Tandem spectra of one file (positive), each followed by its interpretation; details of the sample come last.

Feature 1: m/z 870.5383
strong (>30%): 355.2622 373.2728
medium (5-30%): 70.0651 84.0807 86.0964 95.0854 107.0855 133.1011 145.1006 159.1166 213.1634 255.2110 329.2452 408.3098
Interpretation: Low-mass fragments fit 159.1166 C12H15+, 145.1006 C11H13+, 133.1011 C10H13+, 107.0855 C8H11+, 95.0854 C7H11+, 86.0964 C5H12N+, 84.0807 C5H10N+, 70.0651 C4H8N+. Possible markers: 86.0964 (leucine or isoleucine immonium), 70.0651 (proline immonium). No formula scored well. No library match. Observed at 6.4 min.

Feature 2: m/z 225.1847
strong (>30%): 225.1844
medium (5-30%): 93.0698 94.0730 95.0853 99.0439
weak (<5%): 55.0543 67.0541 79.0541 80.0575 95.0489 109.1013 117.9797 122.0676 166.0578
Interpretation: Tentative composition C14H25O2+. Observed at 6.6 min.
Peak formulas, by exact mass: m/z 55.0543 C4H7+ loss of C10H18O2 | m/z 67.0541 C5H7+ loss of C9H18O2 | m/z 79.0541 C6H7+ loss of C8H18O2 | m/z 93.0698 C7H9+ loss of C7H16O2 | m/z 95.0489 C6H7O+ loss of C8H18O | m/z 95.0853 C7H11+ loss of C7H14O2 | m/z 99.0439 C5H7O2+ loss of C9H18 | m/z 109.1013 C8H13+ loss of C6H12O2 | m/z 225.1844 C14H25O2+ (precursor)

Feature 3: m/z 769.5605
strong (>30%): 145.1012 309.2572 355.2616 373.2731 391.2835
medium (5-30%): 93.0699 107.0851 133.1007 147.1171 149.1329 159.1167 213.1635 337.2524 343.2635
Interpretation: Low-mass fragments fit 159.1167 C12H15+, 149.1329 C11H17+, 147.1171 C11H15+, 145.1012 C11H13+, 133.1007 C10H13+, 107.0851 C8H11+, 93.0699 C7H9+. No formula scored well. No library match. Observed at 6.6 min.

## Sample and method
Species: Mus musculus
MS platform: Q Exactive
Preparation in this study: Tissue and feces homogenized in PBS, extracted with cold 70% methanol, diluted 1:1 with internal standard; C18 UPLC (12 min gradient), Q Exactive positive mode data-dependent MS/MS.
This injection: material: cecum; extract: 70% methanol
Data set: BAAT knockout mouse metabolome
MassIVE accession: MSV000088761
